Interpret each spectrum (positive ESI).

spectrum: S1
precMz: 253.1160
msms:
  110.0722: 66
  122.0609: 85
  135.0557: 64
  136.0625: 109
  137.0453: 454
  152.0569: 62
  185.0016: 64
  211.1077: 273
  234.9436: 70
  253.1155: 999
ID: Unassigned. Eluted at 0.5 min.

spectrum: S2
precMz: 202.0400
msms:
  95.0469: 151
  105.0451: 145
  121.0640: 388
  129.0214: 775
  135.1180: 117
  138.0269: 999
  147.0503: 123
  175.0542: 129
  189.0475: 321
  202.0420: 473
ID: Small ions: 105.0451 C6H5N2+. Eluted at 1.3 min.

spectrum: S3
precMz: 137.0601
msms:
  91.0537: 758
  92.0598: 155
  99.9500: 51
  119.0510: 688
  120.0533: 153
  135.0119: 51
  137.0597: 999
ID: Best ion formula, uncertain: C8H9O2+. May be an in-source fragment. Eluted at 1.4 min.

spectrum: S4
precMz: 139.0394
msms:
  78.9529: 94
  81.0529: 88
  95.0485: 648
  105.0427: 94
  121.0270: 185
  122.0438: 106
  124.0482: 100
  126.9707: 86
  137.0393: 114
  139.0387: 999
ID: The ion is C7H7O3+. This scan alone may not settle the call. Eluted at 1.7 min.

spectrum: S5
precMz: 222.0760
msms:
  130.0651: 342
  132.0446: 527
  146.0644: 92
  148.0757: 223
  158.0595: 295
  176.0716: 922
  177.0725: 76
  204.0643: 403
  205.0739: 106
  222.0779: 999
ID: Losses from the precursor: H2O to 204.0643, CH2O2 + H2O to 158.0595, C2H2O3 to 148.0757. Small ions: 130.0651 C9H8N+. Commonly read as 130.0651 (indole methylene), though other structures fit. Eluted at 2.0 min.

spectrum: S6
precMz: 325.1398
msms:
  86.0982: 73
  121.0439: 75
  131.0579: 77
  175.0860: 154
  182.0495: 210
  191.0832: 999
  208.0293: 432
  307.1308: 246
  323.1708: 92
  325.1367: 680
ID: No annotation. Eluted at 2.5 min.

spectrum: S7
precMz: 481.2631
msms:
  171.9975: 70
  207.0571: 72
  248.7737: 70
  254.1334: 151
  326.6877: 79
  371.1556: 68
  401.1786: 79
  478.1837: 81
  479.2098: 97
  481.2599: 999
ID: Best ion formula, uncertain: C20H42NaO11+. This ion alone may not settle the call. Eluted at 2.6 min.

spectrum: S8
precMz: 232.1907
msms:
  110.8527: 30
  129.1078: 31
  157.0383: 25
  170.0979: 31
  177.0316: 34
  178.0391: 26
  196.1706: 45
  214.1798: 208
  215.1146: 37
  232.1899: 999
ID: Best ion formula, uncertain: C12H26NO3+. Eluted at 2.7 min.

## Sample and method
Species: Homo sapiens
Mass spectrometer: maXis impact HD
Method: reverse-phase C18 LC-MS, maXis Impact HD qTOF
Material: stool (fecal swab)
Extract: 90% ethanol-water
Project: American Gut Phase 1 - Metabolomics
